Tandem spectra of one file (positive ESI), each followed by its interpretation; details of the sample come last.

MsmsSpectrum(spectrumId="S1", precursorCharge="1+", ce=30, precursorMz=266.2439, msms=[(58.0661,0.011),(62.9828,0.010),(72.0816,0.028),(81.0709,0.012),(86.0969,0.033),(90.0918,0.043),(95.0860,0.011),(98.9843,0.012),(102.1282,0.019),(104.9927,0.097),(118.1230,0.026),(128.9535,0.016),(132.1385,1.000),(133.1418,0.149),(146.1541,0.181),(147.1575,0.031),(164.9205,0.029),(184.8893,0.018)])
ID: Low-mass fragments fit 146.1541 C8H20NO+, 132.1385 C7H18NO+. No confident formula. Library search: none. RT = 815 s

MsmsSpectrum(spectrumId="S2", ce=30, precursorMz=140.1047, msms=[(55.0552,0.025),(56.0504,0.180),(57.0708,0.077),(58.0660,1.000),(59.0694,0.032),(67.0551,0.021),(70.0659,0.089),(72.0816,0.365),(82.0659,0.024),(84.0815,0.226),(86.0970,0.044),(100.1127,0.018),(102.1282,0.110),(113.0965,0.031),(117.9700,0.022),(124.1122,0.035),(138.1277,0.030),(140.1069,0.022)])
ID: Tentative composition C6H15NNaO+. The spectrum may be mixed. RT = 815 s.
Assigned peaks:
  56.0504: C3H6N+ (C3H9NaO lost)
  57.0708: C4H9+ (C2H6NNaO lost)
  58.0660: C3H8N+ (C3H7NaO lost)
  70.0659: C4H8N+ (C2H7NaO lost)
  72.0816: C4H10N+ (C2H5NaO lost)
  84.0815: C5H10N+ (CH5NaO lost)
  86.0970: C5H12N+ (CH3NaO lost)
Candidates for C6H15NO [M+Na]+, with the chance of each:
  N,N-Diethylethanolamine, CCN(CC)CCO, p=0.10
  not listed, p=0.90

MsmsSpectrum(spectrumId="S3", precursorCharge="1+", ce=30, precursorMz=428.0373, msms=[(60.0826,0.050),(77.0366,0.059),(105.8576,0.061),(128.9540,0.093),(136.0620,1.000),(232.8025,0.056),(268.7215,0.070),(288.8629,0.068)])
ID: Ion C10H16N5O10P2+, likely [M+H]+ of C10H15N5O10P2; structure open. RT = 820 s.
Candidates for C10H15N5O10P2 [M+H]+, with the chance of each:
  Adenosine 5'-diphosphate, Nc1ncnc2c1ncn2C1OC(COP(=O)(O)OP(=O)(O)O)C(O)C1O, p=0.30
  not listed, p=0.70

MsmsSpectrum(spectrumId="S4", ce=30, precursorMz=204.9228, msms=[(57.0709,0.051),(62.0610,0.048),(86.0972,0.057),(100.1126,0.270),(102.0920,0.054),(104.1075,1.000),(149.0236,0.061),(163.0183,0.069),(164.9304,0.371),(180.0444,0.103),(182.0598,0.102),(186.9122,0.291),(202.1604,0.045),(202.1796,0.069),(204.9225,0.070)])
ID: No confident formula. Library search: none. The spectrum may be mixed. RT = 828 s

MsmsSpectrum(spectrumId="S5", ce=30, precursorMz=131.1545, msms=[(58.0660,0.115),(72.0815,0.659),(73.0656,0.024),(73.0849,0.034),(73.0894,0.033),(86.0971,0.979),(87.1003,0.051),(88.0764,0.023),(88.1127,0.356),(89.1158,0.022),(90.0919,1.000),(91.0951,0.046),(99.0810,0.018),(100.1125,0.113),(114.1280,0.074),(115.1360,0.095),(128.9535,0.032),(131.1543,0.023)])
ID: Losses from the precursor: C2H7N to 86.0971, C3H9N to 72.0815. Low-mass fragments fit 114.1280 C7H16N+, 100.1125 C6H14N+, 88.1127 C5H14N+, 86.0971 C5H12N+, 72.0815 C4H10N+. No confident formula. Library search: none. The spectrum may be mixed. RT = 828 s

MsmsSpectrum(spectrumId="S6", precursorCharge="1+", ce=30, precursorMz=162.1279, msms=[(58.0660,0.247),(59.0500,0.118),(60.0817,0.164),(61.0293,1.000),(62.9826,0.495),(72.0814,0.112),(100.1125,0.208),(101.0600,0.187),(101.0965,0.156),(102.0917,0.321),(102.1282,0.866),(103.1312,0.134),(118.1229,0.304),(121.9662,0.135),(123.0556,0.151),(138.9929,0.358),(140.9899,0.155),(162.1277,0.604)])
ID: Low-mass fragments fit 72.0814 C4H10N+. No confident formula. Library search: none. The spectrum may be mixed. RT = 830 s

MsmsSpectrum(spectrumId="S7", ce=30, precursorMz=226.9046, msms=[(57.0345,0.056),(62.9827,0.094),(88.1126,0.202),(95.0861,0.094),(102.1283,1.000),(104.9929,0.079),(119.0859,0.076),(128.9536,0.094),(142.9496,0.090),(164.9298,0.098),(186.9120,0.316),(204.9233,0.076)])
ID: No confident formula. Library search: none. The spectrum may be mixed. RT = 834 s

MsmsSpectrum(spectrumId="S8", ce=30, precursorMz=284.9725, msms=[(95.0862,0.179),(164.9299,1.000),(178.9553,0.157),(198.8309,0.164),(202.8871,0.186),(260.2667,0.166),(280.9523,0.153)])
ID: Likely inorganic or metal-containing ion. The spectrum may be mixed. RT = 836 s

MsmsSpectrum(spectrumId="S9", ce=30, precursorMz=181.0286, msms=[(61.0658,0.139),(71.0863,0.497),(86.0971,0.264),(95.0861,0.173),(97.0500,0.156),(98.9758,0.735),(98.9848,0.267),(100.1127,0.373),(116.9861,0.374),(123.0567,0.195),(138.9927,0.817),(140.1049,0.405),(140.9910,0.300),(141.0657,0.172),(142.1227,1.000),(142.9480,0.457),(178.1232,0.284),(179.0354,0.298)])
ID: No confident formula. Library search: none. The spectrum may be mixed. RT = 846 s

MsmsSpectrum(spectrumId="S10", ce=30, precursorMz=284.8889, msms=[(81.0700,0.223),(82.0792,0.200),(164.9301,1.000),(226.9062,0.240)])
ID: Likely inorganic or metal-containing ion. The spectrum may be mixed. RT = 859 s

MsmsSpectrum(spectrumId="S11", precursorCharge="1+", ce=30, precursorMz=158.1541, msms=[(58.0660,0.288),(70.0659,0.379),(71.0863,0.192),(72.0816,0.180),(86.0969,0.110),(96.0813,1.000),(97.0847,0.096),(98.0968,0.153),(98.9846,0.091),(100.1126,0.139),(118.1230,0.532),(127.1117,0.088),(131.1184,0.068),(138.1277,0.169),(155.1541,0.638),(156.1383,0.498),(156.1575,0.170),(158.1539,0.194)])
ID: Ion C9H20NO+, likely [M+H]+ of C9H19NO; structure open. The spectrum may be mixed. RT = 862 s.
Assigned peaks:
  58.0660: C3H8N+
  70.0659: C4H8N+ (C5H12O lost)
  71.0863: C5H11+ (C4H9NO lost)
  72.0816: C4H10N+ (C5H10O lost)
  86.0969: C5H12N+ (C4H8O lost)
  96.0813: C6H10N+ (C3H10O lost)
  98.0968: C6H12N+ (C3H8O lost)
  100.1126: C6H14N+ (C3H6O lost)
  118.1230: C6H16NO+ (C3H4 lost)
  127.1117: C8H15O+ (CH5N lost)
  158.1539: C9H20NO+ (precursor)

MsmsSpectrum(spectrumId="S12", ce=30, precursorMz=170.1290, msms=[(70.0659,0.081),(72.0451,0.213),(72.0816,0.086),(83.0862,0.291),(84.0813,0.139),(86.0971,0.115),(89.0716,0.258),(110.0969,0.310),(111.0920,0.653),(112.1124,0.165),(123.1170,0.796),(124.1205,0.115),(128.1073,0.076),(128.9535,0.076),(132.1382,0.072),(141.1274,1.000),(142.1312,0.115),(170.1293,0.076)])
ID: Tentative composition C8H16N3O+. The spectrum may be mixed. RT = 866 s.
Assigned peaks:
  70.0659: C4H8N+
  72.0451: C3H6NO+ (C5H10N2 lost)
  72.0816: C4H10N+ (C4H6N2O lost)
  83.0862: C6H11+ (C2H5N3O lost)
  84.0813: C5H10N+ (C3H6N2O lost)
  86.0971: C5H12N+ (C3H4N2O lost)
  89.0716: C3H9N2O+ (C5H7N lost)
  110.0969: C7H12N+ (CH4N2O lost)
  111.0920: C6H11N2+ (C2H5NO lost)
  112.1124: C7H14N+ (CH2N2O lost)
  128.1073: C7H14NO+ (CH2N2 lost)
  170.1293: C8H16N3O+ (precursor)

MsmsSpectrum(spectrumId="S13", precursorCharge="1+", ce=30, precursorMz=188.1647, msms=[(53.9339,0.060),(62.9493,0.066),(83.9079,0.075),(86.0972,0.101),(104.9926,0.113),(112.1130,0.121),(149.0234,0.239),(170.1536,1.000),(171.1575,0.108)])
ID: The ion is C10H22NO2+. A better scan would help confirm this. RT = 878 s

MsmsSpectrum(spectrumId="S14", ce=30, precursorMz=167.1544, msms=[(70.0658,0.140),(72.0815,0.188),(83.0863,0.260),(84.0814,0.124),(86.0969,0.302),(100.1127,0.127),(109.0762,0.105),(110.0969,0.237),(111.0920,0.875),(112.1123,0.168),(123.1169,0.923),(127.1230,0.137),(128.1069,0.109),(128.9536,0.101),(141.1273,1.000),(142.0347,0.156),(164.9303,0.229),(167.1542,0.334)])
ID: The ion is C10H19N2+. A better scan would help confirm this. RT = 897 s.
Assigned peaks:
  70.0658: C4H8N+ (C6H11N lost)
  72.0815: C4H10N+ (C6H9N lost)
  83.0863: C6H11+ (C4H8N2 lost)
  84.0814: C5H10N+ (C5H9N lost)
  86.0969: C5H12N+ (C5H7N lost)
  100.1127: C6H14N+ (C4H5N lost)
  109.0762: C6H9N2+ (C4H10 lost)
  110.0969: C7H12N+ (C3H7N lost)
  111.0920: C6H11N2+ (C4H8 lost)
  112.1123: C7H14N+ (C3H5N lost)
  123.1169: C9H15+ (CH4N2 lost)
  127.1230: C7H15N2+ (C3H4 lost)
  167.1542: C10H19N2+ (precursor)

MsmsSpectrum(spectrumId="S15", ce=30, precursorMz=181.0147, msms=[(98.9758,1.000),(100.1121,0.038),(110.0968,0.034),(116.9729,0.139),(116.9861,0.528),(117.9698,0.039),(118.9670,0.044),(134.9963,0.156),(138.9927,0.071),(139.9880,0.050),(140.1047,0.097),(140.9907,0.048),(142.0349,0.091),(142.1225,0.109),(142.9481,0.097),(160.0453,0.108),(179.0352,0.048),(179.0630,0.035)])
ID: Probably not a sample metabolite as such: calcium adduct ion, CaC5H10O3Na+. The spectrum may be mixed. RT = 900 s

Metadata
Organism: Homo sapiens
Mass spectrometer: Thermo Q Exactive Orbitrap
Material: cultured cells
Strain: K562
Genotype: IFITM3 overexpression
This injection: group: K562 Oe-IFITM3; chromatography: Reversed phase; ACQUITY UPLC HSS T3 (150 x 2.1mm,1.8um)
Study: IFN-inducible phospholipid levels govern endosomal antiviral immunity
